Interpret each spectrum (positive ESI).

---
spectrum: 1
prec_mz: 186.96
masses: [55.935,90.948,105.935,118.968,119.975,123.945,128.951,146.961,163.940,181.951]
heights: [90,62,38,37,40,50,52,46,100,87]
Reads as inorganic or metal-containing ion. Confidence 0.80. Retention time: 87 s.

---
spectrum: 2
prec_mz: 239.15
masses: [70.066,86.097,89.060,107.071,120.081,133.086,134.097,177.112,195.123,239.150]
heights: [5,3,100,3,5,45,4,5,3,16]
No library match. No confident formula. Low-mass fragments fit 133.086 C6H13O3+, 89.060 C4H9O2+. Often a marker: 133.086 (polyethylene glycol unit), 89.060 (polyethylene glycol unit); isomers are possible. Retention time: 87 s.

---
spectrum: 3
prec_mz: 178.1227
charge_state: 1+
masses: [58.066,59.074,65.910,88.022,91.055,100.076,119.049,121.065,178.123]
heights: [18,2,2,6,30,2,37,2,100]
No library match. No confident formula. Low-mass fragments fit 121.065 C8H9O+, 91.055 C7H7+. Often a marker: 91.055 (benzyl or tropylium); isomers are possible. Retention time: 88 s.

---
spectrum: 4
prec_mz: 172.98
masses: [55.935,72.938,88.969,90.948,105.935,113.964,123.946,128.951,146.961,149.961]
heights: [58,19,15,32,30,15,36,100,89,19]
Reads as inorganic or metal-containing ion. Confidence 0.80. Retention time: 88 s.

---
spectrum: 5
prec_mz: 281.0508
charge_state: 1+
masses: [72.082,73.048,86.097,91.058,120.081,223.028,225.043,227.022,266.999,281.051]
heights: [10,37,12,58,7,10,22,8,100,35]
Reads as siloxane background ion. Confidence 0.95. Retention time: 88 s.

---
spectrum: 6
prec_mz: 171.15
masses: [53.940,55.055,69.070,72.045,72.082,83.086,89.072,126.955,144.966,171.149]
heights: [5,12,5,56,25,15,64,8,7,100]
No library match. No confident formula. Low-mass fragments fit 89.072 C3H9N2O+, 69.070 C5H9+. Retention time: 88 s.

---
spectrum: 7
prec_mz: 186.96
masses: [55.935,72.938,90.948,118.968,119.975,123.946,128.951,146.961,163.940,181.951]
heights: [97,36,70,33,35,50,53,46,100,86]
Reads as inorganic or metal-containing ion. Confidence 0.80. Retention time: 89 s.

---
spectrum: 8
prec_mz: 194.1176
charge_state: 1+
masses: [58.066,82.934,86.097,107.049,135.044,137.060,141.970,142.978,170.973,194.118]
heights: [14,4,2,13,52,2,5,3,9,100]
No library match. No confident formula. Low-mass fragments fit 107.049 C7H7O+. Retention time: 89 s.

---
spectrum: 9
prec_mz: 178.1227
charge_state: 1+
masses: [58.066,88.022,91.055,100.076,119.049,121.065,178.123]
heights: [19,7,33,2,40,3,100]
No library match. No confident formula. Low-mass fragments fit 121.065 C8H9O+, 100.076 C5H10NO+, 91.055 C7H7+. Often a marker: 91.055 (benzyl or tropylium); isomers are possible. Retention time: 90 s.

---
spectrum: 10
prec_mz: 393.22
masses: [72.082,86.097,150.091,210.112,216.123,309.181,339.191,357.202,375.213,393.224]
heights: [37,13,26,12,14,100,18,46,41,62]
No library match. No confident formula. Low-mass fragments fit 150.091 C9H12NO+, 86.097 C5H12N+. Retention time: 91 s.

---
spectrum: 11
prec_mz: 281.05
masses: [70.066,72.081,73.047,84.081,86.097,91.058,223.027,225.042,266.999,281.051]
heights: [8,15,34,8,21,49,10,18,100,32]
Reads as siloxane background ion. Confidence 0.95. Retention time: 91 s.

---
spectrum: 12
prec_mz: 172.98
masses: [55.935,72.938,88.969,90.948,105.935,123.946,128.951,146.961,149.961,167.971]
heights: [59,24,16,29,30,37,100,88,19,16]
Reads as inorganic or metal-containing ion. Confidence 0.80. Retention time: 91 s.

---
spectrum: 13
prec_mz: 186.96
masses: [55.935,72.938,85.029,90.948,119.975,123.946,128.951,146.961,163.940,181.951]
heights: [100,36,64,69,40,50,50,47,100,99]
Reads as inorganic or metal-containing ion. Confidence 0.80. Retention time: 91 s.

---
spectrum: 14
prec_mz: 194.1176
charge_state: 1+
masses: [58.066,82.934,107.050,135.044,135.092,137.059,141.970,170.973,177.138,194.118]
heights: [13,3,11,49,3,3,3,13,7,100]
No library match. No confident formula. Low-mass fragments fit 135.092 C8H11N2+, 107.050 C7H7O+. Retention time: 91 s.

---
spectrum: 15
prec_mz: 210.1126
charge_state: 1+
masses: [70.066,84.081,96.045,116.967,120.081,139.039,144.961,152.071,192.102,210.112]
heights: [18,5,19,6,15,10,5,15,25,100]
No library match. No confident formula. Low-mass fragments fit 152.071 C8H10NO2+, 139.039 C7H7O3+, 120.081 C8H10N+, 96.045 C5H6NO+. Often a marker: 120.081 (phenylalanine immonium); isomers are possible. Retention time: 92 s.

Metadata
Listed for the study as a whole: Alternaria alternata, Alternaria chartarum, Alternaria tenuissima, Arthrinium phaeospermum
Instrument: Q Exactive Plus
Study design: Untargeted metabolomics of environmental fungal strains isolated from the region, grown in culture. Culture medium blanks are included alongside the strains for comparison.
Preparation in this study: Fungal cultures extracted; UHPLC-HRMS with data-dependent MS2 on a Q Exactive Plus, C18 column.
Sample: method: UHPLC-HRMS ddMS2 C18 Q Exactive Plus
Dataset: environmental fungi dataset 01
Accession: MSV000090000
